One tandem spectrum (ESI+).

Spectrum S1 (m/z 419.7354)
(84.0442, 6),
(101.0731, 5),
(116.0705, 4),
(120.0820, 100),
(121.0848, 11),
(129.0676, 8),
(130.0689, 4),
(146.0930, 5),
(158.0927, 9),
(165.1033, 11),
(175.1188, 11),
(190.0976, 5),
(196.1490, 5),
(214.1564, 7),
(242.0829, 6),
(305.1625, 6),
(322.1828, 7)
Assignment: Low-mass fragments fit 120.0820 C8H10N+, 84.0442 C4H6NO+. Retention time: 3.2 min.

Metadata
Source: Mus musculus
Acquired on: impact
Study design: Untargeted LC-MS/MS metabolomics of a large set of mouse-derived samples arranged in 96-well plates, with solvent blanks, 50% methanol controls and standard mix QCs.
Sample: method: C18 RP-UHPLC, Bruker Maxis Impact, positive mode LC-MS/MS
